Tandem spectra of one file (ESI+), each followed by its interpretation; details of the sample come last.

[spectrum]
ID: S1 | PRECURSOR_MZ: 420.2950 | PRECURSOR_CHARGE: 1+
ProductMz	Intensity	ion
67.054	0.561	C5H7+
71.086	0.646	C5H11+
81.070	0.668	C6H9+
93.070	0.458	C7H9+
95.086	0.496	C7H11+
109.101	0.409	C8H13+
149.023	0.436	C8H5O3+
195.138	0.527	C12H19O2+
213.148	1.000	C12H21O3+
231.159	0.487	C12H23O4+ (loss of C9H19NO3)
Result: Best ion formula, uncertain: C21H42NO7+. Estimated probability 0.66. RT = 362 s

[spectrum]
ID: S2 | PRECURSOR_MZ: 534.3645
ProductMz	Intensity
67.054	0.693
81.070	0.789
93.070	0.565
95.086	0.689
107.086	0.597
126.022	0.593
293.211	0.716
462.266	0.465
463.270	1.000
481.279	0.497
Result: Fragments with one fitting formula: 107.086 C8H11+, 95.086 C7H11+, 93.070 C7H9+, 81.070 C6H9+, 67.054 C5H7+. No confident formula. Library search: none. RT = 363 s

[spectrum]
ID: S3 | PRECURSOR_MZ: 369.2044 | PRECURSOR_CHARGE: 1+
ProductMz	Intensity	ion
67.054	0.174	C5H7+
79.054	0.125	C6H7+
81.070	0.142	C6H9+
91.054	0.134	C7H7+
93.070	0.179	C7H9+
95.085	0.161	C7H11+
107.086	0.132	C8H11+
119.085	0.126	C9H11+
333.206	0.182	C20H29O4+ (loss of CHNa)
369.203	1.000	C21H30NaO4+ (precursor)
Result: [M+Na]+ of C21H30O4; a weak lead is Algestone, CC(=O)C1(O)C(O)CC2C3CCC4=CC(=O)CCC4(C)C3CCC21C or something close to it. A better scan would help confirm this. Estimated probability 0.55. RT = 364 s.
Structure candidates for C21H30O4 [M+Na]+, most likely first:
  Algestone, CC(=O)C1(O)C(O)CC2C3CCC4=CC(=O)CCC4(C)C3CCC21C: 36%
  Clerodermic acid methyl ester, COC(=O)C1=CCCC2C1(C)CCC(C)C2(C)CCC1=CC(=O)OC1: 3%
  something else: 61%

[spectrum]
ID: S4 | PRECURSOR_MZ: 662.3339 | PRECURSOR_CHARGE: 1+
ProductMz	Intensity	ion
81.070	0.113	C6H9+
105.070	0.107	C8H9+
119.049	0.131	C8H7O+
126.022	1.000	C2H8NO3S+
145.101	0.108	C11H13+
147.044	0.494	C9H7O2+
319.241	0.108	C24H31+
337.251	0.153
462.267	0.308	C26H40NO4S+
480.277	0.310	C26H42NO5S+ (loss of C9H10O4)
Result: Likely formula C35H51NO9S ([M+H]+, ion C35H52NO9S+). Class: Steroids and steroid derivatives. Estimated probability 0.86. RT = 373 s

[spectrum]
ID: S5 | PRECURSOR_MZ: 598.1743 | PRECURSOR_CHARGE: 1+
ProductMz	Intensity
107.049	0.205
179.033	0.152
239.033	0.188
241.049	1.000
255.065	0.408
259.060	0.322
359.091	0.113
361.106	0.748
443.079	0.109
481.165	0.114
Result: Fragments with one fitting formula: 107.049 C7H7O+. Tentative formulas, best first: C30H32NO10S+ (score 0.13, explains 96%). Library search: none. RT = 380 s

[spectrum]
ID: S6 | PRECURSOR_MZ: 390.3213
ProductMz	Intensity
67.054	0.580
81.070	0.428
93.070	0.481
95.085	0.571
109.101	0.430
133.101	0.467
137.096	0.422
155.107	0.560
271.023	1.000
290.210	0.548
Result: Fragments with one fitting formula: 155.107 C9H15O2+, 137.096 C9H13O+, 133.101 C10H13+, 109.101 C8H13+, 95.085 C7H11+, 93.070 C7H9+, 81.070 C6H9+, 67.054 C5H7+. No confident formula. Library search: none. RT = 381 s

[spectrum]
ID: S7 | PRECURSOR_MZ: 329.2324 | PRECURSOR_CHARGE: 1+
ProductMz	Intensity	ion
67.054	0.641	C5H7+
69.070	0.385	C5H9+
81.070	0.841	C6H9+
93.070	0.417	C7H9+
95.085	0.627	C7H11+
98.984	1.000
107.086	0.387	C8H11+
125.097	0.407	C8H13O+
275.200	0.644	C18H27O2+ (loss of 3 H2O)
293.211	0.897	C18H29O3+ (loss of 2 H2O)
Result: The ion is C18H33O5+. Estimated probability 1.00. RT = 389 s

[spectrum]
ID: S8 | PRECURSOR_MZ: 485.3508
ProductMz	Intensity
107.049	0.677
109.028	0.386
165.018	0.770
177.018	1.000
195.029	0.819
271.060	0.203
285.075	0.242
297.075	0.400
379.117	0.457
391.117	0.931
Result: Fragments with one fitting formula: 109.028 C6H5O2+, 107.049 C7H7O+. No confident formula. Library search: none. RT = 399 s

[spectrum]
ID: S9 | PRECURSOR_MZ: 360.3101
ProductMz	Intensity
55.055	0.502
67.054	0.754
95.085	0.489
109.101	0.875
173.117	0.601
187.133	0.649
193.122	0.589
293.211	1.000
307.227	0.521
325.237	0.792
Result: Fragments with one fitting formula: 173.117 C9H17O3+, 109.101 C8H13+, 95.085 C7H11+, 67.054 C5H7+, 55.055 C4H7+. No confident formula. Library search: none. RT = 400 s

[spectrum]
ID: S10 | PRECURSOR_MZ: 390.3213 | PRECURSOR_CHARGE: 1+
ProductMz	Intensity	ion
67.054	0.161	C5H7+
71.086	0.122	C5H11+
81.070	0.128	C6H9+
99.080	0.167	C6H11O+
141.127	0.135	C9H17O+
271.023	0.331
277.216	0.234	C18H29O2+ (loss of C3H15NO3)
295.226	1.000	C18H31O3+ (loss of C3H13NO2)
309.242	0.240	C19H33O3+ (loss of C2H11NO2)
327.253	0.219	C19H35O4+ (loss of C2H9NO)
Result: Best ion formula, uncertain: C21H44NO5+. Estimated probability 0.67. RT = 413 s

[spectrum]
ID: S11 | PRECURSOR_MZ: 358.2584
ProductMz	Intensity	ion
67.054	0.616	C5H7+
81.070	1.000	C6H9+
93.070	0.770	C7H9+
95.086	0.883	C7H11+
105.070	0.527	C8H9+
107.085	0.660	C8H11+
109.101	0.564	C8H13+
119.086	0.446	C9H11+
121.101	0.601	C9H13+
135.117	0.461	C10H15+
Result: Best ion formula, uncertain: C19H36NO5+. Estimated probability 0.72. RT = 418 s

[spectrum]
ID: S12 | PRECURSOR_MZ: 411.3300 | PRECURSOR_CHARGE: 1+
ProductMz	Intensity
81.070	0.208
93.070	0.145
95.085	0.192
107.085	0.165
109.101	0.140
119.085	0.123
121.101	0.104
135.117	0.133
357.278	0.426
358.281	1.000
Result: Fragments with one fitting formula: 135.117 C10H15+, 121.101 C9H13+, 119.085 C9H11+, 109.101 C8H13+, 107.085 C8H11+, 95.085 C7H11+, 93.070 C7H9+, 81.070 C6H9+. No confident formula. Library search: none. RT = 418 s

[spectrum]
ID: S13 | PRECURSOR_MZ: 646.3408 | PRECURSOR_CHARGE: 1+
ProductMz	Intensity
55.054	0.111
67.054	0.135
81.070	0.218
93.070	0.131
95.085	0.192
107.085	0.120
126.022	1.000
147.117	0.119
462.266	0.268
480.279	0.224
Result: Fragments with one fitting formula: 147.117 C11H15+, 107.085 C8H11+, 95.085 C7H11+, 93.070 C7H9+, 81.070 C6H9+, 67.054 C5H7+, 55.054 C4H7+. No confident formula. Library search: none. RT = 425 s

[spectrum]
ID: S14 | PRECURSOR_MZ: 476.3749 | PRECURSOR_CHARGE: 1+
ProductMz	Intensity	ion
69.070	0.045	C5H9+
72.044	0.105	C3H6NO+
81.070	0.066	C6H9+
93.070	0.088	C7H9+
95.086	0.094	C7H11+
107.086	0.063	C8H11+
109.101	0.052	C8H13+
131.086	0.046	C10H11+
458.364	0.135
476.373	1.000	C29H50NO4+ (precursor)
Result: Best ion formula, uncertain: C29H50NO4+. Estimated probability 0.59. RT = 428 s

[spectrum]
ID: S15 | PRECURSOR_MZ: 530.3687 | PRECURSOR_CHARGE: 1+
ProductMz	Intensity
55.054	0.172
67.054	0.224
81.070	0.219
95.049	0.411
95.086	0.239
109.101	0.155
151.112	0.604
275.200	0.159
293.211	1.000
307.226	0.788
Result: Tentative formulas, best first: C28H52NO8+ (score 0.85, explains 100%). Assuming C28H52NO8+: assigned ions: 307.226 C19H31O3+, 293.211 C18H29O3+, 275.200 C18H27O2+, 151.112 C10H15O+, 109.101 C8H13+, 95.086 C7H11+, 95.049 C6H7O+, 81.070 C6H9+, 67.054 C5H7+, 55.054 C4H7+. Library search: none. RT = 445 s

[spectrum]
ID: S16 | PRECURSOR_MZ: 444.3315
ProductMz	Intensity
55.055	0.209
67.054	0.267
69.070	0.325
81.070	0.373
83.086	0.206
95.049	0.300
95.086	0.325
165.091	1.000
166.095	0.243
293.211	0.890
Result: Tentative formulas, best first: C24H46NO6+ (score 0.55, explains 85%). Assuming C24H46NO6+: assigned ions: 165.091 C10H13O2+, 95.086 C7H11+, 95.049 C6H7O+, 83.086 C6H11+, 81.070 C6H9+, 69.070 C5H9+, 67.054 C5H7+, 55.055 C4H7+. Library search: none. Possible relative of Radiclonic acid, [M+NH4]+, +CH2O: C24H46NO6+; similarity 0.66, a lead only. RT = 454 s

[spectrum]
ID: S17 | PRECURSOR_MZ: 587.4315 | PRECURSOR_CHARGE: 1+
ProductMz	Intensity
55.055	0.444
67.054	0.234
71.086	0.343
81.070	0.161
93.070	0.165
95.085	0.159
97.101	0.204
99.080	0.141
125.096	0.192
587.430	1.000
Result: Tentative formulas, best first: C36H59O6+ (score 0.85, explains 92%). Assuming C36H59O6+: fragment formulas: 125.096 C8H13O+, 99.080 C6H11O+, 97.101 C7H13+, 95.085 C7H11+, 93.070 C7H9+, 81.070 C6H9+, 71.086 C5H11+, 67.054 C5H7+, 55.055 C4H7+. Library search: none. RT = 456 s

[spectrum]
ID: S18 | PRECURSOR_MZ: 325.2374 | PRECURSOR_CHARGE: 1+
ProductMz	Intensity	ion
55.055	0.204	C4H7+
67.054	0.226	C5H7+
71.086	0.205	C5H11+
95.086	0.292	C7H11+
97.101	0.143	C7H13+
109.101	0.144	C8H13+
181.068	0.149
275.200	0.142	C18H27O2+ (loss of CH6O2)
293.210	1.000	C18H29O3+ (loss of CH4O)
307.226	0.164	C19H31O3+ (loss of H2O)
Result: A weak lead: FA 18:3;O2 methyl ester, C19H32O4, [M+H]+. Estimated probability 0.61. RT = 465 s

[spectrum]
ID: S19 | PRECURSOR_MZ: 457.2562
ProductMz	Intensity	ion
57.070	0.311	C4H9+
69.070	0.140	C5H9+
71.086	0.186	C5H11+
81.070	0.145	C6H9+
85.101	0.100	C6H13+
95.085	0.158	C7H11+
98.984	0.143	H4O4P+
109.101	0.104	C8H13+
155.010	0.101	C3H8O5P+
285.242	1.000	C17H33O3+ (loss of C3H9O6P)
Result: A weak lead: LPG 14:0, C20H41O9P, [M+H]+. Estimated probability 0.67. RT = 495 s

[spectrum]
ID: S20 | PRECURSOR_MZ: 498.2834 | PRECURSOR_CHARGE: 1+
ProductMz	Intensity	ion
57.070	0.363	C4H9+
71.086	0.386	C5H11+
81.070	0.340	C6H9+
88.039	0.726	C3H6NO2+
95.085	0.263	C7H11+
98.984	0.377	H4O4P+
106.050	0.329	C3H8NO3+
155.010	0.296	C3H8O5P+
313.273	1.000	C19H37O3+ (loss of C3H8NO6P)
463.341	0.290
Result: A weak lead: LPS 16:0, C22H44NO9P, [M+H]+. Estimated probability 0.59. RT = 497 s

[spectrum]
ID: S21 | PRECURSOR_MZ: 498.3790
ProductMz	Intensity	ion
55.054	0.295	C4H7+
57.070	0.294	C4H9+
71.086	0.323	C5H11+
81.070	0.300	C6H9+
88.039	0.701	C3H6NO2+
97.101	0.339	C7H13+
98.984	0.348
155.010	0.294
313.273	1.000	C19H37O3+ (loss of C9H15NO3)
463.341	0.691	C28H47O5+ (loss of H2O + NH3)
Result: Best ion formula, uncertain: C28H52NO6+. Estimated probability 0.85. RT = 499 s

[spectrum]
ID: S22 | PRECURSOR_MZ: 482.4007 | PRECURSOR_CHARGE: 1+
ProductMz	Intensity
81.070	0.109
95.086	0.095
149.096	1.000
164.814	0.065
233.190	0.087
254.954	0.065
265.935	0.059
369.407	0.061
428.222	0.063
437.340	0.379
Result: Fragments with one fitting formula: 149.096 C10H13O+, 95.086 C7H11+, 81.070 C6H9+. Tentative formulas, best first: C32H52NO2+ (score 0.48, explains 60%). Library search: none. RT = 530 s

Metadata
Source: Mus musculus
MS platform: Q Exactive
Study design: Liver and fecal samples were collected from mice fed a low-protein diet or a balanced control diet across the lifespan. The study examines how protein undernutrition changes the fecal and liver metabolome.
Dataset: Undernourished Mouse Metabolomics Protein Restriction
